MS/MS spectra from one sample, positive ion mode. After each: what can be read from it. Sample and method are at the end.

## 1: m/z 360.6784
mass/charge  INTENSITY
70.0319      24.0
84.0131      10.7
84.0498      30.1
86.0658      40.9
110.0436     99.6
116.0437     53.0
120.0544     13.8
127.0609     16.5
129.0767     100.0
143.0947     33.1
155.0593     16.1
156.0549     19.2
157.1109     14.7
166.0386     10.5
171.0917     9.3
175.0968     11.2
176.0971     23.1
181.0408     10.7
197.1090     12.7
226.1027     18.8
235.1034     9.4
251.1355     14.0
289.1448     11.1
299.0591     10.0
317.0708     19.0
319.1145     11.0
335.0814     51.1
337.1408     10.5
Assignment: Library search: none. No formula scored well. Fragments with one fitting formula: 156.0549 C9H6N3+. Observed at 1.5 min.

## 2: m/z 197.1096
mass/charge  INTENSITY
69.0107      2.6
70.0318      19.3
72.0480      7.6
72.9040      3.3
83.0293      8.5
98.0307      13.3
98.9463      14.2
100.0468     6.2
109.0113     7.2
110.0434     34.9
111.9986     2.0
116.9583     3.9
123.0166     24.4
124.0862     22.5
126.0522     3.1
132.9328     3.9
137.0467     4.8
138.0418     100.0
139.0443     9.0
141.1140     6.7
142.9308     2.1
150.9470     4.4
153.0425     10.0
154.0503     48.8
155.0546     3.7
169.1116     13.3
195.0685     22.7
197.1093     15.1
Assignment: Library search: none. No formula scored well. Observed at 1.9 min.

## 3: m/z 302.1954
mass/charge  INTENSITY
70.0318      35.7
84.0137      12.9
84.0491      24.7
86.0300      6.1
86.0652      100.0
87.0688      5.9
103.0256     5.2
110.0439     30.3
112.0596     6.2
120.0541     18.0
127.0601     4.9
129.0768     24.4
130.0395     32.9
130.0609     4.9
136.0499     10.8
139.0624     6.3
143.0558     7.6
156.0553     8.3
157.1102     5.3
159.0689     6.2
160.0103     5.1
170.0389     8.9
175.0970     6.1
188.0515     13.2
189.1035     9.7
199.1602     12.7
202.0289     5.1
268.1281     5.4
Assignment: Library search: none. No formula scored well. Fragments with one fitting formula: 156.0553 C9H6N3+, 130.0395 C7H4N3+. Observed at 1.7 min.

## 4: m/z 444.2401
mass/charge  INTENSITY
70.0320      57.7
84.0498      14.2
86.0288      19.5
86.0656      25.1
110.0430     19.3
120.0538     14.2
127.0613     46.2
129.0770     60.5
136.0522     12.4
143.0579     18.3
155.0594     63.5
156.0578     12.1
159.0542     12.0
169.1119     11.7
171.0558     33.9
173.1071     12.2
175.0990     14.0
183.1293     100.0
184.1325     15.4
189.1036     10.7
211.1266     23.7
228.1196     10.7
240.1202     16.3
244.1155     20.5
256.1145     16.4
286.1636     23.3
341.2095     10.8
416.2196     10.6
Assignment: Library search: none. No formula scored well. Fragments with one fitting formula: 173.1071 C11H13N2+. Observed at 1.3 min.

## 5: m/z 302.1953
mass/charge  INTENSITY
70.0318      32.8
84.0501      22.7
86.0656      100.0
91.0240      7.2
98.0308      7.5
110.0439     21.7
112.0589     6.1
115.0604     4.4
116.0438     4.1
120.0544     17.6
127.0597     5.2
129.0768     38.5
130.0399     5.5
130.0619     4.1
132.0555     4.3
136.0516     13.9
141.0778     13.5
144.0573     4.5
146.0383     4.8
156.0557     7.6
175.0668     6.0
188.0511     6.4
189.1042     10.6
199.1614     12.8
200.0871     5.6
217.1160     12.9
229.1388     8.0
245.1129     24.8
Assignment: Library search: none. No formula scored well. Observed at 1.2 min.

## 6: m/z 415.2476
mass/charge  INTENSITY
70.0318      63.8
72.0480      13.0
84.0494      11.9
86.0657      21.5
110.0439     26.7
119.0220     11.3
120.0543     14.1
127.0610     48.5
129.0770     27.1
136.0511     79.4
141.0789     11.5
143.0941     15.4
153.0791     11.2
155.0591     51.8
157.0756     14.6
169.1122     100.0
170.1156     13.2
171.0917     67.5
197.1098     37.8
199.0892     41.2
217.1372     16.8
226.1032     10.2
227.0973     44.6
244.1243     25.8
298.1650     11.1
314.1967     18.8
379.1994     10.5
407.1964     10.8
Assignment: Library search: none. No formula scored well. Fragments with one fitting formula: 171.0917 C11H11N2+, 157.0756 C10H9N2+. Observed at 2.2 min.

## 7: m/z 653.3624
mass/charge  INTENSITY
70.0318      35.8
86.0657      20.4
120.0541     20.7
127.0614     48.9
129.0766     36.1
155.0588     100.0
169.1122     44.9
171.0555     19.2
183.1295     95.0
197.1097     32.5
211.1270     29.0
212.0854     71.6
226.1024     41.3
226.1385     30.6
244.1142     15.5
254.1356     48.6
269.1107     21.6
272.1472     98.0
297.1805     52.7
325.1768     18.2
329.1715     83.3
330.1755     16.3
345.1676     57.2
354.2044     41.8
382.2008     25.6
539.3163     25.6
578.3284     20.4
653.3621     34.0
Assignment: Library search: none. No formula scored well. Precursor loses C2H5NO2 to 578.3284. Observed at 2.6 min.

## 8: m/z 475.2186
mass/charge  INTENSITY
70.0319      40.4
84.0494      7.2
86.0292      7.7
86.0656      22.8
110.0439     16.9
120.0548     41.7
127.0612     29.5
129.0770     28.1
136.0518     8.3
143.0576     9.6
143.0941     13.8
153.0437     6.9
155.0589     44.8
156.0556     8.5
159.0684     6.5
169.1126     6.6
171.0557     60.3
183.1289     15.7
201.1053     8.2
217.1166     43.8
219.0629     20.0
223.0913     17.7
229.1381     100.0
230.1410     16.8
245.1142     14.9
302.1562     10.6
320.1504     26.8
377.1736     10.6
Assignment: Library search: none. No formula scored well. Fragments with one fitting formula: 156.0556 C9H6N3+. Observed at 2.8 min.

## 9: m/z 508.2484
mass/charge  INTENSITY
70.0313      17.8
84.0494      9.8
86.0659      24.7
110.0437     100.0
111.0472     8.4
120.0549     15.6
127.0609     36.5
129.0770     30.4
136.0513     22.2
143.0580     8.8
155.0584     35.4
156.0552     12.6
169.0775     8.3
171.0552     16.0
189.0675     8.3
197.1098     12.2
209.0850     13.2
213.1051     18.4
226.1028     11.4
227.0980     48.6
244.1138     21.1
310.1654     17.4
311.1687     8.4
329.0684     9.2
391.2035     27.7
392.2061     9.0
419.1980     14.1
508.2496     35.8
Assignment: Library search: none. No formula scored well. Fragments with one fitting formula: 156.0552 C9H6N3+. Observed at 1.8 min.

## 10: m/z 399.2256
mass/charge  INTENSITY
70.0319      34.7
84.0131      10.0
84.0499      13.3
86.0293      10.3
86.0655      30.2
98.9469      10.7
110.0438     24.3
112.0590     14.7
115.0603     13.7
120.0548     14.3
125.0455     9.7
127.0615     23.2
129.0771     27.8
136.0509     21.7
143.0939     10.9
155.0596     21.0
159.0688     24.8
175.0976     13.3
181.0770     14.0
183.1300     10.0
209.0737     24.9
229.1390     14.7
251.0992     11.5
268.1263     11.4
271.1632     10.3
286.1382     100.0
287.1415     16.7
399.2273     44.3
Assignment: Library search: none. No formula scored well. Observed at 1.7 min.

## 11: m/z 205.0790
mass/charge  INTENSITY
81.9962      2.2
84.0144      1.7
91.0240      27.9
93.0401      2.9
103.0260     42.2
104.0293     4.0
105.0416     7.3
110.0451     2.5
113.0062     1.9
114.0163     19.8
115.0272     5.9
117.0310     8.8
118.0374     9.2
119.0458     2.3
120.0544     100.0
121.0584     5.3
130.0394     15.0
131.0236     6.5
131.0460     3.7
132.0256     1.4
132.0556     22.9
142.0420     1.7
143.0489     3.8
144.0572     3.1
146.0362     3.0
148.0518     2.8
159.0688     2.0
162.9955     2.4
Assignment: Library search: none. No formula scored well. Precursor loses C3H9NO2 to 114.0163. Observed at 1.4 min.

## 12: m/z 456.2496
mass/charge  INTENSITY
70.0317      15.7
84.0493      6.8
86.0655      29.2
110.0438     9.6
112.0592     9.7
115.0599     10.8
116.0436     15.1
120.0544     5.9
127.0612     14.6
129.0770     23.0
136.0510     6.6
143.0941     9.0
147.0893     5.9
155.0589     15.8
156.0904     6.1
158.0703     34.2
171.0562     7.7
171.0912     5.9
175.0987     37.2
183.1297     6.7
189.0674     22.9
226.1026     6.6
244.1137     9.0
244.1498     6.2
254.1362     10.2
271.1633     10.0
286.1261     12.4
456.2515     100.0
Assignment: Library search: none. No formula scored well. Fragments with one fitting formula: 171.0912 C11H11N2+. Observed at 0.9 min.

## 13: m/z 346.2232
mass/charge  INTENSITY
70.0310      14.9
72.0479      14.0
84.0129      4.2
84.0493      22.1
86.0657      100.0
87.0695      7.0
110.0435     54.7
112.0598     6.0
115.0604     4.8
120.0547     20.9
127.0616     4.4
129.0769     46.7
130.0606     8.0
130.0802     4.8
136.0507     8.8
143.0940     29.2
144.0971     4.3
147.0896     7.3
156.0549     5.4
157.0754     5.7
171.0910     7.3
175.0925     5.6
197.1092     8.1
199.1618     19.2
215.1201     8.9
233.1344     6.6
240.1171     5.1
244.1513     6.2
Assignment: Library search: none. No formula scored well. Fragments with one fitting formula: 171.0910 C11H11N2+, 157.0754 C10H9N2+, 156.0549 C9H6N3+. Observed at 1.6 min.

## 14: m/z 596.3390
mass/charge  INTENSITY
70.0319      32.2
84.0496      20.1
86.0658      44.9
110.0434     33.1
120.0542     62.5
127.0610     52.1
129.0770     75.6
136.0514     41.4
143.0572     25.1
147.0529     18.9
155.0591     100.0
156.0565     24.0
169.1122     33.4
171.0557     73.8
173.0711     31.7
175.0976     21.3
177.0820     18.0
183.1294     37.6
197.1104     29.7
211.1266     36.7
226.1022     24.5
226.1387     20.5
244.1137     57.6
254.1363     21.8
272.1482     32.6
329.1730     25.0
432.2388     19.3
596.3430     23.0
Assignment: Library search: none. No formula scored well. Observed at 2.7 min.

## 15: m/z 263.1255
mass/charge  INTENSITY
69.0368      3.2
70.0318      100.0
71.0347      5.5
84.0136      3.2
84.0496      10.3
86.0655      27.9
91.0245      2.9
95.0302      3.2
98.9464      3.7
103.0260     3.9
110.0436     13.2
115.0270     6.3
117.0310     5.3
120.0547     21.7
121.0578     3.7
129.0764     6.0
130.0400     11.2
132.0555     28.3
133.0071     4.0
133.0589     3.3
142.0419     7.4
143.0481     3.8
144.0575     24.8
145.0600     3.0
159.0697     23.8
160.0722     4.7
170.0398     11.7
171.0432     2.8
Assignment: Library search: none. No formula scored well. Fragments with one fitting formula: 132.0555 C7H6N3+, 130.0400 C7H4N3+. Observed at 0.9 min.

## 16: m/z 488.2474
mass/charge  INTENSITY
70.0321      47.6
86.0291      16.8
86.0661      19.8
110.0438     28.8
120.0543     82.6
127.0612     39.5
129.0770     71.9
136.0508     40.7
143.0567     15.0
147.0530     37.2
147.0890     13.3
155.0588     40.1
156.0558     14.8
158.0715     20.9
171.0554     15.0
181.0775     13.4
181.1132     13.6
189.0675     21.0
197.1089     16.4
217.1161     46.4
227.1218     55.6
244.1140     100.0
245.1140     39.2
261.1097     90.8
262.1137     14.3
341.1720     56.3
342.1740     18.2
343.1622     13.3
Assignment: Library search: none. No formula scored well. Observed at 1.8 min.

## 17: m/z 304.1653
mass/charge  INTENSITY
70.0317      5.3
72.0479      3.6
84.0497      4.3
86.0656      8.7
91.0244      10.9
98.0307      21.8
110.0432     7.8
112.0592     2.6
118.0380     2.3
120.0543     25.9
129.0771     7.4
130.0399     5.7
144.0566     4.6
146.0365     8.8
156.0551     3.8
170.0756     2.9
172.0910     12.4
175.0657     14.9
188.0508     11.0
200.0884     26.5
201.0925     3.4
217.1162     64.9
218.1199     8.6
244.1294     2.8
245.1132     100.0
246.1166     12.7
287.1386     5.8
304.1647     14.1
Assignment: Probably not a sample metabolite as such: magnesium adduct ion, MgC14H29O3Cl+. Observed at 0.8 min.

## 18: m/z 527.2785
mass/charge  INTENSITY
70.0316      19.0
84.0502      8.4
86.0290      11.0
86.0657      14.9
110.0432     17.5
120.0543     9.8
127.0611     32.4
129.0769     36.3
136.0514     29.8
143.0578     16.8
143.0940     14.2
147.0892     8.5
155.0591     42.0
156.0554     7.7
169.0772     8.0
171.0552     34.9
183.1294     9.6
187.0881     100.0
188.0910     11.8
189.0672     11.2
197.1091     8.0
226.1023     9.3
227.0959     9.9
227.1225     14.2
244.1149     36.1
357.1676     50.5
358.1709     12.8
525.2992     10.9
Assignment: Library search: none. No formula scored well. Fragments with one fitting formula: 156.0554 C9H6N3+. Observed at 2.2 min.

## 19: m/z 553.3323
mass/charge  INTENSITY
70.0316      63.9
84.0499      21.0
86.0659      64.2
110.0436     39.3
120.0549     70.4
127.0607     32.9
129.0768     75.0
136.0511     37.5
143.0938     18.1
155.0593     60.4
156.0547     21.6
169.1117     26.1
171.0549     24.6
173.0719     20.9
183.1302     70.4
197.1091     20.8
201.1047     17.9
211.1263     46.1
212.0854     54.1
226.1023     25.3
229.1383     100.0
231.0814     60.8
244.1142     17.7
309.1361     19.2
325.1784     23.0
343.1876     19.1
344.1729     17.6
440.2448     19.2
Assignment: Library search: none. No formula scored well. Observed at 2.8 min.

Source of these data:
Organism or sample type: Paenibacillus
Mass spectrometer: impact HD
Preparation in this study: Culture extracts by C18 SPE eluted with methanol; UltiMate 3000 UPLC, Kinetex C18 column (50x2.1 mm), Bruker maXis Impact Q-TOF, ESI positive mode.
Medium: Nutrient Broth
Time: 48 h
Treatment: coffee extract
Material: bacterial culture extract
Study: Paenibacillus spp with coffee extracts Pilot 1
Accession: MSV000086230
